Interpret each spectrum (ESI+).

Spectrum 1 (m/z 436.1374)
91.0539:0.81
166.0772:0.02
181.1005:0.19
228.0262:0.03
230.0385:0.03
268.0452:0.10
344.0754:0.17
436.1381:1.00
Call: Tentative formulas, best first: C24H22NO7+ (86% of fragment height); C19H27NNaO7S+ (92% of fragment height). If C24H22NO7+: main product ions: 344.0754 C17H14NO7+, 268.0452 C11H10NO7+, 181.1005 C14H13+, 91.0539 C7H7+. RT 543 s.

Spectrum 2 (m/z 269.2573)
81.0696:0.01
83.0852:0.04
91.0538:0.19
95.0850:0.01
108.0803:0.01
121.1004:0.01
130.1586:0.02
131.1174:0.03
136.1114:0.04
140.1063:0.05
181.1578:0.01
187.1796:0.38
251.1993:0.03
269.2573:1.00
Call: C16H33N2O+; most likely C16H32N2O as [M+H]+. No structure assigned. RT 548 s.
Chance of each structure for C16H32N2O [M+H]+: 0.14 CCCCN=C(OC1CCCCC1)N(C)CCCC (in silico); 0.04 1-cyclohexyl-3-nonylurea, CCCCCCCCCNC(=O)NC1CCCCC1; 0.82 other
Peak assignments: 83.0852 C6H11+ (C10H22N2O lost); 91.0538 C7H7+ (C9H26N2O lost); 130.1586 C8H20N+ (C8H13NO lost); 131.1174 C6H15N2O+ (C10H18 lost); 136.1114 C9H14N+ (C7H19NO lost); 140.1063 C8H14NO+ (C8H19N lost); 187.1796 C10H23N2O+ (C6H10 lost); 269.2573 C16H33N2O+ precursor

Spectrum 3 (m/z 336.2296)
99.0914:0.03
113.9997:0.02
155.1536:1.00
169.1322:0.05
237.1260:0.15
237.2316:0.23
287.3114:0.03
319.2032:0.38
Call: Tentative composition C15H34N3O3S+. RT 564 s.
Peak assignments: 155.1536 C9H19N2+ (C6H15NO3S lost); 169.1322 C9H17N2O+ (C6H17NO2S lost); 237.1260 C9H21N2O3S+ (C6H13N lost); 237.2316 C15H29N2+ (H5NO3S lost); 319.2032 C15H31N2O3S+ (NH3 lost)

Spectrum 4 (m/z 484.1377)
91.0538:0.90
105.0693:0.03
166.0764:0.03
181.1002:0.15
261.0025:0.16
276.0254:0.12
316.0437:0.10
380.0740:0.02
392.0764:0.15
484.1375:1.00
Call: Tentative formulas, best first: C28H22NO7+ (96% of fragment height); C23H27NNaO7S+ (96% of fragment height). Top candidate: [M+H]+ of C28H21NO7. If C28H22NO7+: peaks explained: 392.0764 C21H14NO7+, 316.0437 C15H10NO7+, 181.1002 C14H13+, 91.0538 C7H7+. RT 566 s.

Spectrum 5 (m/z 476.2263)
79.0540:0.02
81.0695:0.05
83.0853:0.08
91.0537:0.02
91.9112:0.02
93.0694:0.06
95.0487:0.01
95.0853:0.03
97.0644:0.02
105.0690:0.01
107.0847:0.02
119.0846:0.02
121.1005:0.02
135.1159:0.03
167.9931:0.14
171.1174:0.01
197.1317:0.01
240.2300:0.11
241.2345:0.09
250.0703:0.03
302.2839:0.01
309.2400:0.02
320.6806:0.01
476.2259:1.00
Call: By mass alone: 135.1159 C10H15+, 121.1005 C9H13+, 119.0846 C9H11+, 107.0847 C8H11+, 105.0690 C8H9+, 97.0644 C6H9O+, 95.0853 C7H11+, 95.0487 C6H7O+, 93.0694 C7H9+, 91.0537 C7H7+, 83.0853 C6H11+, 81.0695 C6H9+, 79.0540 C6H7+. RT 568 s.

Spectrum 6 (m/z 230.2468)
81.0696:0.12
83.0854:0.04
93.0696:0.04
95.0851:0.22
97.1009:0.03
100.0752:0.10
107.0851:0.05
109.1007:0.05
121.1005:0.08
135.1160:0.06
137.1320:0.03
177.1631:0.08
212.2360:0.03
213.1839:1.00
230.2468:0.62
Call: Tentative composition C14H32NO+. RT 569 s.

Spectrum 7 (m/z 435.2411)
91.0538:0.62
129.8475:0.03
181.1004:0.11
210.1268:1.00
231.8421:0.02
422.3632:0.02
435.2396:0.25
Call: C30H31N2O+; most likely C30H30N2O as [M+H]+. No structure assigned. RT 577 s.
Chance of each structure for C30H30N2O [M+H]+: 0.10 N,N-dibenzyl-2-(dibenzylamino)acetamide, O=C(CN(Cc1ccccc1)Cc1ccccc1)N(Cc1ccccc1)Cc1ccccc1; 0.90 other
Peak assignments: 91.0538 C7H7+; 181.1004 C14H13+; 210.1268 C15H16N+; 435.2396 C30H31N2O+ precursor

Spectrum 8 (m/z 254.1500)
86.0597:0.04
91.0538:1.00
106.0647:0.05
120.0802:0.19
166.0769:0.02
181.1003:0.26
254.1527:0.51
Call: Tentative formulas, best first: C10H25NO4P+ (100% of fragment height). If C10H25NO4P+: assigned ions: 120.0802 C8H10N+, 106.0647 C7H8N+, 91.0538 C7H7+. RT 581 s.

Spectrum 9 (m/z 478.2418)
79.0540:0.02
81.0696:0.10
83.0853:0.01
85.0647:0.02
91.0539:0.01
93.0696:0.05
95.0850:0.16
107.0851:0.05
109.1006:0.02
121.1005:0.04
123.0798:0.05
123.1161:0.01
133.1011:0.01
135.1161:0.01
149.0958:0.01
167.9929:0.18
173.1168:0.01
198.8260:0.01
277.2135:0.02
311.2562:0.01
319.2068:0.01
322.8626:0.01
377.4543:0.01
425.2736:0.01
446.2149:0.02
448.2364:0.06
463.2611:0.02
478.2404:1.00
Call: By mass alone: 173.1168 C9H17O3+, 135.1161 C10H15+, 133.1011 C10H13+, 123.1161 C9H15+, 123.0798 C8H11O+, 121.1005 C9H13+, 109.1006 C8H13+, 107.0851 C8H11+, 95.0850 C7H11+, 93.0696 C7H9+, 91.0539 C7H7+, 85.0647 C5H9O+, 83.0853 C6H11+, 81.0696 C6H9+, 79.0540 C6H7+. RT 583 s.

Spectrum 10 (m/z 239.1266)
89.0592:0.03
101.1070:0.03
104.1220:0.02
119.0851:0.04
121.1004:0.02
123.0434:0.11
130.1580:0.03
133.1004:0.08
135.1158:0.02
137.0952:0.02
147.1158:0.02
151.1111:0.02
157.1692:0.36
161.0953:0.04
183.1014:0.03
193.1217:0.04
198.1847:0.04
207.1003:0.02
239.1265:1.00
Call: Tentative composition C13H19O4+. RT 585 s.

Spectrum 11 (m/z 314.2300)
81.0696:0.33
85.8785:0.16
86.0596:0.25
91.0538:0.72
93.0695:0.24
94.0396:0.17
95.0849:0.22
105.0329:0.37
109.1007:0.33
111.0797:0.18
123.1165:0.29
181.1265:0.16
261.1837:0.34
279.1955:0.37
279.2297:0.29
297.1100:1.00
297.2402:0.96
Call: By mass alone: 109.1007 C8H13+, 95.0849 C7H11+, 94.0396 C4H4N3+, 93.0695 C7H9+, 91.0538 C7H7+, 86.0596 C4H8NO+, 81.0696 C6H9+. Commonly read as 91.0538 (benzyl or tropylium), though other structures fit. RT 587 s.

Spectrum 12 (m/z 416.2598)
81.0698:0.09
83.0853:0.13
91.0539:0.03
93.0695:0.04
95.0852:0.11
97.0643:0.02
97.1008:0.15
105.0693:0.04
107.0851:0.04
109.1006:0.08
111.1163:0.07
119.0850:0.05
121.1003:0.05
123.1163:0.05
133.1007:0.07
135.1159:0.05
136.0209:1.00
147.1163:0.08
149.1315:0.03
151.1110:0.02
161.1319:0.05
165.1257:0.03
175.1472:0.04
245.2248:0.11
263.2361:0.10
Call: Tentative composition C25H38NO2S+. RT 590 s.
Peak assignments: 81.0698 C6H9+; 83.0853 C6H11+; 95.0852 C7H11+; 97.1008 C7H13+; 107.0851 C8H11+; 109.1006 C8H13+; 111.1163 C8H15+; 119.0850 C9H11+; 121.1003 C9H13+; 123.1163 C9H15+; 133.1007 C10H13+; 135.1159 C10H15+; 136.0209 C7H6NS+; 147.1163 C11H15+; 161.1319 C12H17+; 245.2248 C18H29+ (C7H9NO2S lost); 263.2361 C18H31O+ (C7H7NOS lost)

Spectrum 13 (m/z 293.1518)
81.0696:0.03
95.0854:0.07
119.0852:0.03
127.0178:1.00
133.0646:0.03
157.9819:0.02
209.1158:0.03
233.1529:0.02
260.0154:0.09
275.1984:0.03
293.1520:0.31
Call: By mass alone: 95.0854 C7H11+. Tentative formulas, best first: C20H21O2+ (70% of fragment height); C12H25N2O4S+ (74% of fragment height). RT 609 s.

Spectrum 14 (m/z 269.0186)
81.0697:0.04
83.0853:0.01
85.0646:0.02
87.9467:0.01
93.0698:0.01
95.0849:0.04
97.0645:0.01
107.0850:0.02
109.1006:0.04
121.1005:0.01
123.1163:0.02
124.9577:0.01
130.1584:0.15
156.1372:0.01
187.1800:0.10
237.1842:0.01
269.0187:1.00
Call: Unknown. RT 624 s.

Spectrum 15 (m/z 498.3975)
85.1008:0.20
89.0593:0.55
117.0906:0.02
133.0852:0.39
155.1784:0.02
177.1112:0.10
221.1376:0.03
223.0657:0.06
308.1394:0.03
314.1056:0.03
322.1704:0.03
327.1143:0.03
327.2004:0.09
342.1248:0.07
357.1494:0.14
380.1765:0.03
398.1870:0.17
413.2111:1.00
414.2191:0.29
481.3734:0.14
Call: Tentative composition C25H56NO8+. RT 627 s.

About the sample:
Source given for the study: environmental samples
Mass spectrometer: Q Exactive
Material: soil dissolved organic matter
Extract: solid phase extraction (PPL), methanol
Method: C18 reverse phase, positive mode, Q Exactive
Setting: Amazon rain-forest soil
Data set: Soil DOM
